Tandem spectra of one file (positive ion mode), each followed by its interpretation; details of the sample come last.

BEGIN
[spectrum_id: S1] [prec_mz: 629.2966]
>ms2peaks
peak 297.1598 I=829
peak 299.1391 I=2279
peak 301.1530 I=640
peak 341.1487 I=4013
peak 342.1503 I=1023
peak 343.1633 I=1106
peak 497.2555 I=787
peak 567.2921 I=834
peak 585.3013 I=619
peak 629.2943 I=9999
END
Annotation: Formula candidates: C35H41N4O7+ (100% of fragment height). Neutral losses: C5H8O4 to 497.2555. Eluted at 6.0 min.

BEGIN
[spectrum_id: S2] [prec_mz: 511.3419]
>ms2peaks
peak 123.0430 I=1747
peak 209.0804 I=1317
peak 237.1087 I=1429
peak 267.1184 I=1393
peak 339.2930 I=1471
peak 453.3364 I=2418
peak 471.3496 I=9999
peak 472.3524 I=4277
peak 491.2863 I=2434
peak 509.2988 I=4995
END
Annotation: Unknown. Eluted at 7.3 min.

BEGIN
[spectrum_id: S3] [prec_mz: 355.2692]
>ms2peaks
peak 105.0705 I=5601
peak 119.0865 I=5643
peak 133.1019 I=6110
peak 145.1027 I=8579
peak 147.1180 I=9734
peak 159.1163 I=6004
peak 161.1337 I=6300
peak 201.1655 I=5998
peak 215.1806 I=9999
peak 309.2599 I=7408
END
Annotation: Formula candidates: C21H39O2S+ (100% of fragment height); C18H35N4O3+ (90% of fragment height). If C21H39O2S+: main product ions: 309.2599 C20H37S+, 215.1806 C13H27S+, 201.1655 C12H25S+, 161.1337 C12H17+, 159.1163 C12H15+, 147.1180 C11H15+, 145.1027 C11H13+, 133.1019 C10H13+, 119.0865 C9H11+, 105.0705 C8H9+. Eluted at 7.7 min.

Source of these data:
Source: Homo sapiens
MS platform: maXis
Run details: material: feces (swab extract); extract: 90% ethanol, resuspended in 50% methanol; method: C18 RP-UHPLC, positive ESI, Bruker maXis Impact HD
Title: feeding study
